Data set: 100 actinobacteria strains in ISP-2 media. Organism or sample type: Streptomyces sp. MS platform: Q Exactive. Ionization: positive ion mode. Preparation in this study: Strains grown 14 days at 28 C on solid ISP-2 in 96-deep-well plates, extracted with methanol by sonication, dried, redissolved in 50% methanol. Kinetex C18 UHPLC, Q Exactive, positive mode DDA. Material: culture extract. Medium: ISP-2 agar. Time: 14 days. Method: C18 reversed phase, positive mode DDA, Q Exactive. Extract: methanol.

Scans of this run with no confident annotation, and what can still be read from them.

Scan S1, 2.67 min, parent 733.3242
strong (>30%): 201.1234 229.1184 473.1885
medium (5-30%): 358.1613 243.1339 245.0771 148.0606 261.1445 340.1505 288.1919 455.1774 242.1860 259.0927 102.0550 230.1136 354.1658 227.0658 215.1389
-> Best ion formula, uncertain: C30H49N6O15+.
Structure candidates for C30H48N6O15 [M+H]+, most likely first: 0.05 CCC(C)C(NC(=O)C(N)CC(=O)O)C(=O)NC(CCC(=O)O)C(=O)NC(C(=O)NC(CCC(=O)O)C(=O)NC(CCC(=O)O)C(=O)O)C(C)C (in silico) | 0.03 CC(C)CC(NC(=O)C(CC(=O)O)NC(=O)C(CC(C)C)NC(=O)C(CC(=O)O)NC(=O)C(N)CCC(=O)O)C(=O)NC(CCC(=O)O)C(=O)O (in silico) | 0.03 CCC(C)C(N)C(=O)NC(CCC(=O)O)C(=O)NC(CCC(=O)O)C(=O)NC(C(=O)NC(CC(=O)O)C(=O)NC(CCC(=O)O)C(=O)O)C(C)C (in silico) | 0.89 not listed

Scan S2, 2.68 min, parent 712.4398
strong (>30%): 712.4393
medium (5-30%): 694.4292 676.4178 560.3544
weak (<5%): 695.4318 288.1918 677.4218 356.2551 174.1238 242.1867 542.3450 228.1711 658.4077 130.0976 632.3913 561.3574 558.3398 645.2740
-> Losses from the precursor: H2O to 694.4292, 2 H2O to 676.4178. By mass alone: 174.1238 C7H16N3O2+, 130.0976 C5H12N3O+. Tentative formulas, best first: C36H62N3O11+ 0.11. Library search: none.

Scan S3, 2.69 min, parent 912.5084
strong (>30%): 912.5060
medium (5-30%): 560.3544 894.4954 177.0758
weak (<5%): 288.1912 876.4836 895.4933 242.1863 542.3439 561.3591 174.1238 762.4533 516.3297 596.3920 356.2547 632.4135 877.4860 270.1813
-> Best ion formula, uncertain: C48H75NNaO14+.
